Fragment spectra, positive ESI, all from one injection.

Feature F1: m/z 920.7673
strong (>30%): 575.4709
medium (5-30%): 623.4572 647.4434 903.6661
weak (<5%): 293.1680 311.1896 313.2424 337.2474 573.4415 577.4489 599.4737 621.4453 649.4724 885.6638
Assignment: Best ion formula, uncertain: C59H102NO6+. Estimated probability 0.77. RT 26.9 min.
Peak formulas, by exact mass: 575.4709: C39H61NO2+•

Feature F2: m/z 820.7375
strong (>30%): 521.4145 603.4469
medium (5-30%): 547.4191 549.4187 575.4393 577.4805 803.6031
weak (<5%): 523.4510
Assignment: The ion is C51H98NO6+. This scan alone may not settle the call. Some main peaks are unassigned, so the spectrum may be mixed. RT 27.1 min.

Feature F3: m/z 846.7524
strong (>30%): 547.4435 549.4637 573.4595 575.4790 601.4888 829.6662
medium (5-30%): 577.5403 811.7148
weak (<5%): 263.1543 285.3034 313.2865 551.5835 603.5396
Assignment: Best ion formula, uncertain: C53H100NO6+. Some main peaks are unassigned, so the spectrum may be mixed. RT 27.2 min.

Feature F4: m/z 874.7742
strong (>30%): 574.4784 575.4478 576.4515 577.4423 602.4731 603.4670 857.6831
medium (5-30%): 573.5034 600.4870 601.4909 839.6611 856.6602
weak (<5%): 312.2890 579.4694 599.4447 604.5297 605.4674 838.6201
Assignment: Best ion formula, uncertain: C55H102NO6+. What was isolated is the M+2 isotope of that ion. RT 27.1 min.

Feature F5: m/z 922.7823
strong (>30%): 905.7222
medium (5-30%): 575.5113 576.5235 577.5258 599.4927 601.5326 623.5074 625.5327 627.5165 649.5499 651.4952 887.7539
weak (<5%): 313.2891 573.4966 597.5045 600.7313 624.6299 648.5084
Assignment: The ion is C59H104NO6+. RT 27.0 min.

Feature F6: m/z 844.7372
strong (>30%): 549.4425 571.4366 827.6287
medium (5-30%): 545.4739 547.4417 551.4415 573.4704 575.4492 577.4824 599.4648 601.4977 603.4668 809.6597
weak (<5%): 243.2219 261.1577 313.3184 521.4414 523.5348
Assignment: Best ion formula, uncertain: C53H98NO6+. Some main peaks are unassigned, so the spectrum may be mixed. RT 26.9 min.

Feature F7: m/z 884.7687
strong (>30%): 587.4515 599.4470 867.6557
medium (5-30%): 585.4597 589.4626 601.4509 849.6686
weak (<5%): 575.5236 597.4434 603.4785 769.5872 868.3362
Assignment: Best ion formula, uncertain: C56H102NO6+. This scan alone may not settle the call. Some main peaks are unassigned, so the spectrum may be mixed. RT 27.0 min.

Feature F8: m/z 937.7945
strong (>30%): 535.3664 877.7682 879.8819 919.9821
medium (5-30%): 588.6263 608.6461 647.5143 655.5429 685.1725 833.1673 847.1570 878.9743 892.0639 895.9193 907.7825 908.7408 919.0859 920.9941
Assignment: Best ion formula, uncertain: C59H105N2O6+. Another ion of the same compound would help confirm this. RT 26.9 min.

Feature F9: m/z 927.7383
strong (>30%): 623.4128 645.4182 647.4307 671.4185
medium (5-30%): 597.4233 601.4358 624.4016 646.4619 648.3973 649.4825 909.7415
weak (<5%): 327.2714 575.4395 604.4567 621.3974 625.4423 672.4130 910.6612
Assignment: The ion is C59H100NaO6+. This scan alone may not settle the call. RT 27.1 min.

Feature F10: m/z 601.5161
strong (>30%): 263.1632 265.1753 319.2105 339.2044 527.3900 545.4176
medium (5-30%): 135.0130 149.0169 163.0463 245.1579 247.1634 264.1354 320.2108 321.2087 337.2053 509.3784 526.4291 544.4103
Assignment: Best ion formula, uncertain: C39H69O4+. This scan alone may not settle the call. Some main peaks are unassigned, so the spectrum may be mixed. RT 27.3 min.

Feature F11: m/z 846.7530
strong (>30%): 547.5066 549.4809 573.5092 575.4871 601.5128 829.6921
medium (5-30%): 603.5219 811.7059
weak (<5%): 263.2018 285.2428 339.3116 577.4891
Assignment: Best ion formula, uncertain: C53H100NO6+. This scan alone may not settle the call. Some main peaks are unassigned, so the spectrum may be mixed. RT 27.1 min.

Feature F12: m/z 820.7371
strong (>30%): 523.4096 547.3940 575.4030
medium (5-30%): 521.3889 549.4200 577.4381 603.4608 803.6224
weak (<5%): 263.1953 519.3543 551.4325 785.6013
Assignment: Best ion formula, uncertain: C51H98NO6+. Some main peaks are unassigned, so the spectrum may be mixed. RT 27.2 min.

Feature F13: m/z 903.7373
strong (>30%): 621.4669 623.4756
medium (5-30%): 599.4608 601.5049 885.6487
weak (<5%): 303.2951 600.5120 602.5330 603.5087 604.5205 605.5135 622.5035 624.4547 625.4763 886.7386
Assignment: The ion is C57H100NaO6+. This scan alone may not settle the call. Some main peaks are unassigned, so the spectrum may be mixed. RT 27.2 min.

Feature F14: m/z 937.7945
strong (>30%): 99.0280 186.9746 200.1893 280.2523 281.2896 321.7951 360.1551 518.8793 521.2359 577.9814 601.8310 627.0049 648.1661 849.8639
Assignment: Best ion formula, uncertain: C59H105N2O6+. Another ion of the same compound would help confirm this. RT 26.9 min.

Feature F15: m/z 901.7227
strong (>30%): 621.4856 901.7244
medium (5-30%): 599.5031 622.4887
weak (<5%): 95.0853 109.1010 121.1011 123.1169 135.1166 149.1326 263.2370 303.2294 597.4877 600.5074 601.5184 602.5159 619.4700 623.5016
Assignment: Best ion formula, uncertain: C57H98NaO6+. RT 26.8 min.
Peak formulas, by exact mass: 901.7244: C57H98NaO6+ precursor | 303.2294: C18H32NaO2+ | 263.2370: C18H31O+ | 109.1010: C8H13+ | 95.0853: C7H11+

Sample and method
Sample origin: Homo sapiens
Instrument: LTQ Velos ETD
Study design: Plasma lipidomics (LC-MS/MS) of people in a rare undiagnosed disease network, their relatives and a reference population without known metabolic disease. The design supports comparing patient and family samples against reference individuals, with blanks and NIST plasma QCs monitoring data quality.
Method: LC-MS/MS lipidomics positive mode
Clinical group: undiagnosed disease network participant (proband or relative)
Material: blood plasma
Data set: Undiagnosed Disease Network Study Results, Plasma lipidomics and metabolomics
